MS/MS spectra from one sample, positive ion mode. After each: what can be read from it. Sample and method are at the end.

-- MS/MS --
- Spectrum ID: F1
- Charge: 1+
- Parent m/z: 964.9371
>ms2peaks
* 537.5134 (2)
* 551.5198 (22)
* 565.6533 (4)
* 579.5809 (15) C38H75O3+
* 607.6072 (60) C40H79O3+
* 635.5962 (36)
* 636.2400 (4)
* 663.6366 (100) C43H83O4+
* 664.4672 (6)
* 677.7001 (14)
* 691.7045 (84) C46H91O3+
* 705.8739 (10)
* 719.7279 (9)
* 947.0277 (5)
Call: C61H122NO6+; most likely C61H118O6 as [M+NH4]+. No structure assigned. Likely class: Glycerolipids. Confidence 0.81. Retention time: 77.5 min.

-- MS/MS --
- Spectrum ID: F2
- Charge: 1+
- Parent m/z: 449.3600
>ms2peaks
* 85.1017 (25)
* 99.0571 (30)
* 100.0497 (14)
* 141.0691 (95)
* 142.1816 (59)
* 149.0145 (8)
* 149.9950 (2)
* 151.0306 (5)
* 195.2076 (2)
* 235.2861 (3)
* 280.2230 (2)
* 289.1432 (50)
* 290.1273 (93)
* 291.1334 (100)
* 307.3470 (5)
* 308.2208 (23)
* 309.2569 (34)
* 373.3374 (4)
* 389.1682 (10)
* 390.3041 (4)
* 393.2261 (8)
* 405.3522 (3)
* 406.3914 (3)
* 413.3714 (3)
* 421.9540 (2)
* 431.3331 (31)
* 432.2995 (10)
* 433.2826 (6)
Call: Small ions: 99.0571 C4H7N2O+, 85.1017 C6H13+. Retention time: 79.0 min.

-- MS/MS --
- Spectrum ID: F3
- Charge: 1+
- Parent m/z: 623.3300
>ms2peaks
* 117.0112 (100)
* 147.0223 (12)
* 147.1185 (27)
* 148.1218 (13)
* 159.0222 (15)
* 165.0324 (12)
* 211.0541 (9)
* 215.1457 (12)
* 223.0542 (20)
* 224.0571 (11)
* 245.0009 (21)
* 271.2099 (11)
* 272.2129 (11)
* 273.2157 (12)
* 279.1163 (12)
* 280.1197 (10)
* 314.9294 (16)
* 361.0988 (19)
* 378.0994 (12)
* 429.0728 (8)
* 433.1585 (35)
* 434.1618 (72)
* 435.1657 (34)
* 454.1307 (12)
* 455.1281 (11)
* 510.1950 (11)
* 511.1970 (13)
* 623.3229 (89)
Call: Small ions: 147.1185 C11H15+. Retention time: 79.7 min.

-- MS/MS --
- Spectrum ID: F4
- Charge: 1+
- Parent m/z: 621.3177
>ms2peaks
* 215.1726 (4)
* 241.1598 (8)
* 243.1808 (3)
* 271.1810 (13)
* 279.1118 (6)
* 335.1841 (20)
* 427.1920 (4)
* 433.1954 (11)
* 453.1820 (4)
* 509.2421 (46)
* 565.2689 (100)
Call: Composition C33H51O7P2+; not identified further. A better scan would help confirm this. Retention time: 79.9 min.

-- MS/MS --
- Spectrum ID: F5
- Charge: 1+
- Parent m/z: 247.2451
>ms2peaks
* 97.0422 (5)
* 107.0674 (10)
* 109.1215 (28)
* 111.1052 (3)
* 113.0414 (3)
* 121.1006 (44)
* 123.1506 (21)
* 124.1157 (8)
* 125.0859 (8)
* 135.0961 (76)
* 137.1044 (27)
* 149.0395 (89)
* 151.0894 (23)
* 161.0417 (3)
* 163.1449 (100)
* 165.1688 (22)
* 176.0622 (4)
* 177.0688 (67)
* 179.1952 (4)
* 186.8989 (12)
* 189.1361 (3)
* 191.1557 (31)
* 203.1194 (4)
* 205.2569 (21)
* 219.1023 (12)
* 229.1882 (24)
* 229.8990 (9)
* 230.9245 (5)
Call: Composition C18H31+; not identified further. A better scan would help confirm this. Much of the strong signal is not assigned to this ion. Retention time: 80.3 min.

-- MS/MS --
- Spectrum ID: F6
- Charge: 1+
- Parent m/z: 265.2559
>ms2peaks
* 93.0710 (2) C7H9+
* 95.0867 (10) C7H11+
* 97.0660 (4) C6H9O+
* 97.1024 (14) C7H13+
* 99.0818 (1) C6H11O+
* 107.0867 (3) C8H11+
* 109.1025 (9) C8H13+
* 111.0818 (5) C7H11O+
* 111.1182 (8) C8H15+
* 113.0978 (1) C7H13O+
* 121.1026 (6) C9H13+
* 123.1183 (5) C9H15+
* 125.0976 (3) C8H13O+
* 125.1339 (2) C9H17+
* 135.1184 (7) C10H15+
* 137.1340 (3) C10H17+
* 139.1133 (2) C9H15O+
* 141.1292 (1) C9H17O+
* 149.1342 (7) C11H17+
* 151.1498 (3) C11H19+
* 153.1289 (1) C10H17O+
* 163.1501 (5) C12H19+
* 165.1657 (2) C12H21+
* 167.1450 (1) C11H19O+ (C7H14 lost)
* 177.1658 (2) C13H21+ (C5H12O lost)
* 191.1813 (2) C14H23+ (C4H10O lost)
* 247.2449 (18) C18H31+ (H2O lost)
* 265.2556 (100) precursor
Call: Composition C18H33O+; not identified further. Likely class: Fatty Acyls. Confidence 1.00. Retention time: 80.3 min.

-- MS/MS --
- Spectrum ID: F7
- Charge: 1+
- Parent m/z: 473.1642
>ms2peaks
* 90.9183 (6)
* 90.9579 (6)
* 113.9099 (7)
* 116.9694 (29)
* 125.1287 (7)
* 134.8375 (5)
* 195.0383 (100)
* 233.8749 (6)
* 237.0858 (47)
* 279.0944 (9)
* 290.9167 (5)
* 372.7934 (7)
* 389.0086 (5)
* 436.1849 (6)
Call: Candidate ion formulas, none certain: C24H24F3N4OS+ 0.17. Retention time: 78.4 min.

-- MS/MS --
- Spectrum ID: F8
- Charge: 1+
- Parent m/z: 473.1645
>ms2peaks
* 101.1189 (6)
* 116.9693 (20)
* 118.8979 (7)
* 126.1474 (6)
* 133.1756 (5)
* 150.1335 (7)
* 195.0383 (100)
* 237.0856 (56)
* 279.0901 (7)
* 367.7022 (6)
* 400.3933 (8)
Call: Possibly a dimer of the ion at 237.0856. Candidate ion formulas, none certain: C24H24F3N4OS+ 0.22. Retention time: 80.6 min.

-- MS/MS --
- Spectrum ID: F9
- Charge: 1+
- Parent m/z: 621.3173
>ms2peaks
* 215.1021 (4)
* 241.1844 (7)
* 271.2186 (15)
* 279.1058 (6) C18H15O3+
* 335.1635 (17)
* 427.0942 (5)
* 433.1881 (12)
* 453.1554 (5)
* 509.2166 (46)
* 565.2566 (100) C29H43O7P2+ (C4H8 lost)
* 565.9190 (4)
Call: C33H51O7P2+; most likely C33H50O7P2 as [M+H]+. No structure assigned. Likely class: Benzene and substituted derivatives. A better scan would help confirm this. Confidence 0.89. Retention time: 82.1 min.
Possible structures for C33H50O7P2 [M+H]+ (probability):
- CC(C)(C)c1ccc(OP2OCC3(CO2)COP(=O)(Oc2ccc(C(C)(C)C)cc2C(C)(C)C)OC3)c(C(C)(C)C)c1 (0.29)
- CC(C)(C)c1ccc(OP2(=O)OCC3(CO2)COP(=O)(c2ccc(C(C)(C)C)cc2C(C)(C)C)OC3)c(C(C)(C)C)c1 (in silico) (0.03)
- none of these (0.68)

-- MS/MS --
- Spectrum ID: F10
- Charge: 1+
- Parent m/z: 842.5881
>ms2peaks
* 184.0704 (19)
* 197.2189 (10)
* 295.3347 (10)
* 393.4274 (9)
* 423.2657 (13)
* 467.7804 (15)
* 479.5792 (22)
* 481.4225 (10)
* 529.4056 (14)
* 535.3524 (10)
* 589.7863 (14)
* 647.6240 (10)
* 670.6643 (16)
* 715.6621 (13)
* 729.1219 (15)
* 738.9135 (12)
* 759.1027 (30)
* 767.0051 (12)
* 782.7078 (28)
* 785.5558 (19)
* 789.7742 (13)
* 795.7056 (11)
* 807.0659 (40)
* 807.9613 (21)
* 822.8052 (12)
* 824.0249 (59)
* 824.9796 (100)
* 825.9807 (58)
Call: Tentative composition C50H76N5O6+. This ion alone may not settle the call. Retention time: 77.3 min.

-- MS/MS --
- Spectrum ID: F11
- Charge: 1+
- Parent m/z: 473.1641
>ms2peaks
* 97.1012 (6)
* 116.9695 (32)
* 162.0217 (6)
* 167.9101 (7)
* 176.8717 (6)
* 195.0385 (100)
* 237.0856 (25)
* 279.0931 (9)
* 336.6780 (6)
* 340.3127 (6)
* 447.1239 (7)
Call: Candidate ion formulas, none certain: C24H24F3N4OS+ 0.24. Retention time: 77.3 min.

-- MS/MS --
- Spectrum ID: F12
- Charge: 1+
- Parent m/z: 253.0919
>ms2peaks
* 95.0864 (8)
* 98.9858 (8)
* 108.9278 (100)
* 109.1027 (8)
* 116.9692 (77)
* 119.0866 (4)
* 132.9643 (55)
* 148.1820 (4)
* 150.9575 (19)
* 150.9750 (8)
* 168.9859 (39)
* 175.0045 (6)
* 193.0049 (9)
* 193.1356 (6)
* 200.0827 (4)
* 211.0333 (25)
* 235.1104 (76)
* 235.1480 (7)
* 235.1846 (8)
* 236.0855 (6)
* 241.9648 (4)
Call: Small ions: 109.1027 C8H13+, 95.0864 C7H11+. Retention time: 80.2 min.

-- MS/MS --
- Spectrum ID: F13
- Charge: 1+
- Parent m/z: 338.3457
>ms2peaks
* 93.0708 (14) C7H9+
* 95.0867 (46) C7H11+
* 97.0660 (20) C6H9O+
* 97.1023 (81) C7H13+
* 100.0768 (37) C5H10NO+
* 107.0868 (24) C8H11+
* 109.1023 (41) C8H13+
* 111.0817 (26) C7H11O+
* 111.1182 (45) C8H15+
* 114.0927 (53) C6H12NO+
* 121.1026 (36) C9H13+
* 123.1180 (18) C9H15+
* 125.0975 (24) C8H13O+
* 125.1338 (12) C9H17+
* 128.1085 (33) C7H14NO+
* 135.1182 (47) C10H15+
* 139.1131 (23) C9H15O+
* 142.1243 (19) C8H16NO+
* 149.1342 (38) C11H17+
* 153.1289 (11) C10H17O+
* 156.1399 (16) C9H18NO+
* 163.1500 (26) C12H19+
* 170.1558 (13) C10H20NO+
* 177.1656 (15) C13H21+
* 296.3348 (17) C20H42N+ (C2H2O lost)
* 303.3081 (34) C22H39+ (H2O + NH3 lost)
* 321.3191 (27) C22H41O+ (NH3 lost)
* 338.3457 (100) precursor
Call: C22H44NO+; most likely C22H43NO as [M+H]+. No structure assigned. Likely class: Fatty Acyls. Confidence 0.95. Retention time: 78.6 min.

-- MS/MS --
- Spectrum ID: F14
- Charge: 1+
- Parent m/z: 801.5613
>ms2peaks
* 203.1171 (6) C7H15N4O3+
* 219.1509 (100) C13H19N2O+
* 220.0485 (2)
* 504.2053 (4)
* 672.5902 (2)
* 728.5845 (8)
* 782.4508 (3)
* 783.6364 (10)
* 784.5858 (21)
Call: [M+NH4]+ of C48H69N3O6; best candidate, uncertain: Irganox 3114, CC(C)(C)c1cc(Cn2c(=O)n(Cc3cc(C(C)(C)C)c(O)c(C(C)(C)C)c3)c(=O)n(Cc3cc(C(C)(C)C)c(O)c(C(C)(C)C)c3)c2=O)cc(C(C)(C)C)c1O. A better scan would help confirm this. Confidence 0.56. Retention time: 81.1 min.
Possible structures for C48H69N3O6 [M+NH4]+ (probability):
- Irganox 3114, CC(C)(C)c1cc(Cn2c(=O)n(Cc3cc(C(C)(C)C)c(O)c(C(C)(C)C)c3)c(=O)n(Cc3cc(C(C)(C)C)c(O)c(C(C)(C)C)c3)c2=O)cc(C(C)(C)C)c1O (0.56)
- none of these (0.44)

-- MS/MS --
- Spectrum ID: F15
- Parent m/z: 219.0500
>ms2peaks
* 95.0503 (4) C6H7O+
* 105.0459 (4)
* 141.0020 (47) C6H5O2S+ (C6H6 lost)
* 219.0498 (100) precursor
Call: [M+H]+ of C12H10O2S; probably Diphenylsulfone, O=S(=O)(c1ccccc1)c1ccccc1 or a near isomer. Likely class: Benzene and substituted derivatives. Confidence 0.87. Retention time: 81.8 min.
Possible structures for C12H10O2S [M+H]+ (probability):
- Diphenylsulfone, O=S(=O)(c1ccccc1)c1ccccc1 (0.46)
- none of these (0.54)

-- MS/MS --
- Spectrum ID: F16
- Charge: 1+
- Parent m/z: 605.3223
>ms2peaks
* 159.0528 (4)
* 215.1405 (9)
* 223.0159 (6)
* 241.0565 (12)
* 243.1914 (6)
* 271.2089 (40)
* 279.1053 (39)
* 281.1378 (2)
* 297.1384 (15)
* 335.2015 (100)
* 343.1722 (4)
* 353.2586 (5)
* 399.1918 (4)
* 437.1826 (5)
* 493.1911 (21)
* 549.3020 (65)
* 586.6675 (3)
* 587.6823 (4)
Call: Composition C33H51O6P2+; not identified further. A better scan would help confirm this. Retention time: 78.1 min.

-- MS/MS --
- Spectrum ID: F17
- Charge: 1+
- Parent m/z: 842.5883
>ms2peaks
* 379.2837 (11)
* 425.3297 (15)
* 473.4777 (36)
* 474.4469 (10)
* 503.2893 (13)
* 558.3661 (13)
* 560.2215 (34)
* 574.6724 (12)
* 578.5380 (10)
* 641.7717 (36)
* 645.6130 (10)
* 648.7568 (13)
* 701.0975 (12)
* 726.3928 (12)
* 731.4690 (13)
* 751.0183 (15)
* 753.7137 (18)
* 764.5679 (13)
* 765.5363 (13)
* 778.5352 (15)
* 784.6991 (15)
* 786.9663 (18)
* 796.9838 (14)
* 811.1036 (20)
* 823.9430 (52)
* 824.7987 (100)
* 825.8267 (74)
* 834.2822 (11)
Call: Tentative composition C50H76N5O6+. This ion alone may not settle the call. Retention time: 80.8 min.

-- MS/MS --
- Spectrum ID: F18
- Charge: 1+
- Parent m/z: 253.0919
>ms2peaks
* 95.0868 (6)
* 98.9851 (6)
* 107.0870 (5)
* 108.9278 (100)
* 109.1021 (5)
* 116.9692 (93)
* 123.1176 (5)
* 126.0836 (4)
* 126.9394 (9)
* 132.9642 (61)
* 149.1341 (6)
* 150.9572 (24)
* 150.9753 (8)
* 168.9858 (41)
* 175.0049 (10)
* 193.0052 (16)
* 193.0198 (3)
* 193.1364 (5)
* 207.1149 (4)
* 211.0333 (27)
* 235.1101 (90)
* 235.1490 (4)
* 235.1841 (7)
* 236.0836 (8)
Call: Small ions: 149.1341 C11H17+, 95.0868 C7H11+. Retention time: 81.5 min.

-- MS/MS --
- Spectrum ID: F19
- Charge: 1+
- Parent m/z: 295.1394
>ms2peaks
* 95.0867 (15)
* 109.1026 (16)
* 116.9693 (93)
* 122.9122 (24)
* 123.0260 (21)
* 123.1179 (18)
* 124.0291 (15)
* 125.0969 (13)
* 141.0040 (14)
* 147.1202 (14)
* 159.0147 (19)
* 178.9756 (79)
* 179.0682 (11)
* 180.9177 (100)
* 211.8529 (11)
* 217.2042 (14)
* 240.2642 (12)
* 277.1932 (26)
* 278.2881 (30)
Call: Small ions: 109.1026 C8H13+, 95.0867 C7H11+. Retention time: 82.4 min.

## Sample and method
Sample origin: Mus musculus
Mass spectrometer: LTQ Orbitrap Velos
Preparation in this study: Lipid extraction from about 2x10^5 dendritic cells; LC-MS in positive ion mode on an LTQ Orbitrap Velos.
Material: dendritic cells
Time: 24 h
Treatment: mock inoculum
Method: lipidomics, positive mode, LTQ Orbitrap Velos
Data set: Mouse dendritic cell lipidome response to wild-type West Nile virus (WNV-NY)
